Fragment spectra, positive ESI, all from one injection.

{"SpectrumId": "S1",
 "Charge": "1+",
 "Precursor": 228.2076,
 "peaks": [[57.070, 37], [70.897, 20], [72.081, 1000, "C4H10N+"], [90.948, 38], [104.963, 65], [105.034, 29], [105.935, 20], [109.065, 24], [113.964, 20], [118.943, 23], [128.951, 20], [132.958, 166], [149.060, 114], [150.969, 148], [151.076, 46], [153.092, 22], [156.139, 396, "C9H18NO+ (C3H8N2 lost)"], [157.142, 52], [160.077, 46], [163.941, 70], [168.964, 27], [175.148, 24], [183.149, 438, "C10H19N2O+ (C2H7N lost)"], [184.153, 45], [186.956, 23], [193.123, 23]]}
ID: Ion formula probably C12H26N3O+. The call may need more than this one scan. Elutes at 0.7 min.

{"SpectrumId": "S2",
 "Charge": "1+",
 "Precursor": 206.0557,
 "peaks": [[50.048, 45], [52.973, 40], [55.935, 70], [62.945, 48], [73.029, 76], [73.065, 114, "C4H9O+"], [86.097, 186, "C5H12N+"], [90.948, 97], [101.013, 56], [104.963, 61], [105.034, 60], [107.085, 50], [125.097, 52], [132.958, 57], [146.982, 1000, "C2H5NaO4P+ (C3H9N lost)"], [149.060, 65], [149.962, 68], [153.072, 56], [172.208, 56], [178.121, 110], [189.052, 79], [206.055, 383, "C5H14NNaO4P+ (precursor)"]]}
ID: [M+Na]+ of C5H14NO4P; best candidate, uncertain: Phosphocholine, C[N+](C)(C)CCOP(=O)([O-])O. Elutes at 0.7 min.
Structure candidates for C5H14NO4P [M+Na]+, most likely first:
0.69 Phosphocholine, C[N+](C)(C)CCOP(=O)([O-])O
0.31 other

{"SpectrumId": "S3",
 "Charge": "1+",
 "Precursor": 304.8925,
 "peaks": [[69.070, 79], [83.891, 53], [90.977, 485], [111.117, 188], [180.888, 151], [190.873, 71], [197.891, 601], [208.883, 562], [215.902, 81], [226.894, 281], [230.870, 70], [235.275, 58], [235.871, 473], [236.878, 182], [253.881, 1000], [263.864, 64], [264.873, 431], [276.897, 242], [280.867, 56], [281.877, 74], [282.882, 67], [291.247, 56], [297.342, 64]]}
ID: Likely inorganic or metal-containing ion. Elutes at 0.7 min.

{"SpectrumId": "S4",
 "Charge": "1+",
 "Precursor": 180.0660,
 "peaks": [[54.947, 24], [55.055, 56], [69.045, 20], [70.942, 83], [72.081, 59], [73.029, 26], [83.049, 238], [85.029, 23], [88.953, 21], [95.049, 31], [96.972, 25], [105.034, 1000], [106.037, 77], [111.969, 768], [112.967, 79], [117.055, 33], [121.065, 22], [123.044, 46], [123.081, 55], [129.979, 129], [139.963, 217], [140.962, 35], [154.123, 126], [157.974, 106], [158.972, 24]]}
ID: Ion formula C9H10NO3+; adduct and structure open. Some main peaks are unassigned, so the spectrum may be mixed. Elutes at 0.7 min.

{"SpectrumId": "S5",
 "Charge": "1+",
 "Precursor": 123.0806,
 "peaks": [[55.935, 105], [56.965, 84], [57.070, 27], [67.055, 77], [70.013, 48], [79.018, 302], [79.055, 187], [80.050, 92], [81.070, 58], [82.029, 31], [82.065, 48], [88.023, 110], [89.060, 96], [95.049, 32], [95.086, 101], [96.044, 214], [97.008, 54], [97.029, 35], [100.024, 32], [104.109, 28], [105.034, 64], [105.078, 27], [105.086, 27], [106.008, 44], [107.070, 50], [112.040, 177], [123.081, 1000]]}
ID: C8H11O+; most likely C8H10O as [M+H]+. No structure assigned. Elutes at 0.8 min.

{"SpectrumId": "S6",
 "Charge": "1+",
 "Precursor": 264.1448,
 "peaks": [[59.050, 177, "C3H7O+"], [69.920, 54], [72.081, 1000, "C4H10N+"], [74.097, 70, "C4H12N+"], [85.029, 76, "C4H5O2+"], [89.118, 68], [97.065, 98, "C6H9O+"], [105.034, 95, "C7H5O+"], [109.064, 64, "C7H9O+"], [115.076, 69, "C6H11O2+"], [116.071, 325, "C5H10NO2+"], [120.081, 407, "C8H10N+"], [122.072, 446], [123.081, 119, "C8H11O+"], [144.048, 71], [166.087, 202, "C9H12NO2+ (C2H10O4 lost)"], [193.913, 69], [194.165, 88], [198.905, 65], [208.883, 144], [210.103, 146], [226.895, 79], [237.909, 77], [255.143, 64]]}
ID: Ion formula probably C11H22NO6+. Elutes at 0.8 min.

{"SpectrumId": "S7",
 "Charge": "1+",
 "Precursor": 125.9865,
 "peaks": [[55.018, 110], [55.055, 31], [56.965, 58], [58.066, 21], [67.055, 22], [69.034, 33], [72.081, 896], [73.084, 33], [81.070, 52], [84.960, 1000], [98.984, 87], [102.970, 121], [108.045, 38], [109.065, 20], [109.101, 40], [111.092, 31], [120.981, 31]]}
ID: Likely calcium adduct ion: CaC3H4NO2+. A better scan would help confirm this. Elutes at 0.8 min.

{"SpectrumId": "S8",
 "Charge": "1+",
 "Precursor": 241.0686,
 "peaks": [[57.070, 120, "C4H9+"], [58.066, 191], [60.081, 287], [72.081, 282], [73.065, 178, "C4H9O+"], [74.097, 91], [81.070, 98, "C6H9+"], [83.049, 93, "C5H7O+"], [93.070, 83, "C7H9+"], [95.086, 107, "C7H11+"], [101.060, 125, "C5H9O2+"], [102.091, 128], [106.065, 145], [109.065, 73, "C7H9O+"], [113.023, 102, "C5H5O3+"], [121.101, 94], [123.081, 133, "C8H11O+"], [123.117, 177], [126.092, 73], [154.123, 198], [159.065, 292, "C7H11O4+ (C2H3NaO2 lost)"], [171.126, 78], [181.047, 1000, "C7H10NaO4+ (C2H4O2 lost)"], [181.134, 132], [182.118, 154], [200.128, 273], [202.108, 71], [241.069, 756, "C9H14NaO6+ (precursor)"]]}
ID: [M+Na]+ of C9H14O6; best candidate, uncertain: triacetin, CC(=O)OCC(COC(C)=O)OC(C)=O. Elutes at 0.8 min.
Structure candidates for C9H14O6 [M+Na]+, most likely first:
0.56 triacetin, CC(=O)OCC(COC(C)=O)OC(C)=O
0.04 3-acetyloxy-2-(acetyloxymethyl)-2-methylpropanoic acid, CC(=O)OCC(C)(COC(C)=O)C(=O)O
0.40 other

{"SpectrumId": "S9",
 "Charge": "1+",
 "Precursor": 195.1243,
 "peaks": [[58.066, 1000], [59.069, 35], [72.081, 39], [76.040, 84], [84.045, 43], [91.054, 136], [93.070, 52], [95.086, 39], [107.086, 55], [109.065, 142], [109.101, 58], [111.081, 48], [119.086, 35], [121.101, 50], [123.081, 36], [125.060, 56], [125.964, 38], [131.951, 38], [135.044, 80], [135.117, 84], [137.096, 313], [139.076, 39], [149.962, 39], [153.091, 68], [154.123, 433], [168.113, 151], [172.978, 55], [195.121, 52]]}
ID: Neutral losses: HCN to 168.113. Low-mass fragments fit 168.113 C8H14N3O+, 154.123 C9H16NO+, 153.091 C9H13O2+, 137.096 C9H13O+, 135.117 C10H15+, 125.060 C7H9O2+, 58.066 C3H8N+. No confident formula. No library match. Elutes at 0.8 min.

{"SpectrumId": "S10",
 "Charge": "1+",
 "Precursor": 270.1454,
 "peaks": [[58.066, 243, "C3H8N+"], [70.066, 51, "C4H8N+"], [72.081, 107, "C4H10N+"], [81.070, 46, "C6H9+"], [84.045, 236, "C4H6NO+"], [84.960, 78], [88.039, 175, "C3H6NO2+"], [88.076, 999, "C4H10NO+"], [89.079, 42], [109.065, 49, "C7H9O+"], [110.097, 42, "C7H12N+"], [111.044, 50, "C6H7O2+"], [113.060, 93, "C6H9O2+"], [123.081, 93, "C8H11O+"], [123.117, 67, "C9H15+"], [144.102, 148, "C7H14NO2+"], [153.102, 1000, "C8H13N2O+"], [154.106, 63], [155.118, 43, "C8H15N2O+"], [174.901, 60], [179.082, 163, "C9H11N2O2+ (C3H9NO2 lost)"], [192.911, 89], [195.102, 49, "C11H15O3+ (CH5N3O lost)"], [220.906, 58], [227.139, 282, "C11H19N2O3+ (HNCO lost)"], [248.901, 80], [254.150, 95], [266.911, 36]]}
ID: Ion formula probably C12H20N3O4+. Another ion of the same compound would help confirm this. Elutes at 0.8 min.

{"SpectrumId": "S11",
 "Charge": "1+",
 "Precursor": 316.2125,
 "peaks": [[58.066, 24], [62.061, 75, "C2H8NO+"], [81.070, 72, "C6H9+"], [84.081, 31], [95.086, 40], [97.065, 28], [101.060, 28], [102.092, 1000, "C5H12NO+"], [103.095, 64], [105.034, 38], [109.065, 22], [111.044, 20], [113.060, 27], [115.039, 37], [123.080, 51, "C8H11O+"], [123.117, 168, "C9H15+"], [125.060, 23], [128.107, 23], [149.060, 187, "C9H9O2+"], [150.063, 127], [153.102, 29], [159.066, 27], [216.123, 79, "C10H18NO4+"], [227.139, 52], [299.114, 38], [316.212, 456, "C16H30NO5+ (precursor)"]]}
ID: C16H30NO5+; most likely C16H29NO5 as [M+H]+. No structure assigned. Likely class: Fatty Acyls. Elutes at 0.8 min.
Structure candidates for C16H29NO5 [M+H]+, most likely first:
0.11 COC(=O)CCC(=O)OCCN1C(C)(C)CC(O)CC1(C)C
0.06 COC(=O)CCC(=O)OC1CC(C)(C)N(CCO)C(C)(C)C1 (in silico)
0.83 other

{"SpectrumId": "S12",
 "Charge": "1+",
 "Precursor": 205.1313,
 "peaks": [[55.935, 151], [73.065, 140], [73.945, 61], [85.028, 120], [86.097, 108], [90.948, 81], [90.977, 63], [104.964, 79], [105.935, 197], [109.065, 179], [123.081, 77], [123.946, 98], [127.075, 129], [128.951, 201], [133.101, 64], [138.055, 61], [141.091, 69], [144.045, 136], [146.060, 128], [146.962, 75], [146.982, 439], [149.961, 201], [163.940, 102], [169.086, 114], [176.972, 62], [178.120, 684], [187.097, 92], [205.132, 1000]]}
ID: Ion formula probably C10H18N2NaO+. Another ion of the same compound would help confirm this. Elutes at 0.8 min.

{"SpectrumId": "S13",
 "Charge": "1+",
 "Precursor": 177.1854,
 "peaks": [[55.935, 51], [57.070, 1000, "C4H9+"], [58.074, 42], [59.050, 106, "C3H7O+"], [87.044, 36], [88.969, 42], [90.948, 37], [101.060, 38], [105.034, 27], [107.951, 23], [119.049, 46], [128.951, 184], [129.055, 75], [131.974, 71], [135.946, 73], [146.962, 64], [153.956, 25]]}
ID: Ion formula probably C10H25O2+. Elutes at 0.8 min.
Structure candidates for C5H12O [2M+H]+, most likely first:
0.30 Methyl tert-butyl ether, COC(C)(C)C
0.70 other

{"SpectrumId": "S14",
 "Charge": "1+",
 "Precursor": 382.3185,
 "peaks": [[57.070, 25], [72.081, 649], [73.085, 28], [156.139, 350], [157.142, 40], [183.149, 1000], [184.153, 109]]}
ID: Low-mass fragments fit 156.139 C9H18NO+, 72.081 C4H10N+. No confident formula. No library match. Elutes at 0.8 min.

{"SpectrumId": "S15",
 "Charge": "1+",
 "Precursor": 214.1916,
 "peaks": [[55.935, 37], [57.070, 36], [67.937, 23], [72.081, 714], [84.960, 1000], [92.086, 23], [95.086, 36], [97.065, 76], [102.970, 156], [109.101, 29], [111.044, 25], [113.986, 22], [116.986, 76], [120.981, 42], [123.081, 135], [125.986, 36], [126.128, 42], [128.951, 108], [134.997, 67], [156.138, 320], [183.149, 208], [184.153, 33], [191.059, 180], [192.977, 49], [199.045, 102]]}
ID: Neutral losses: CH5N to 183.149. Low-mass fragments fit 156.138 C9H18NO+, 97.065 C6H9O+, 72.081 C4H10N+. No confident formula. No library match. Elutes at 0.9 min.

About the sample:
Sample origin: Mus musculus
MS platform: Q Exactive
Study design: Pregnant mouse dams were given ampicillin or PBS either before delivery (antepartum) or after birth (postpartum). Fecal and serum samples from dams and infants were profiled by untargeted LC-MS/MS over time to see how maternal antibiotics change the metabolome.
Method: C18 positive mode DDA Q Exactive
Study: Maternal Infant Mouse Antibiotics
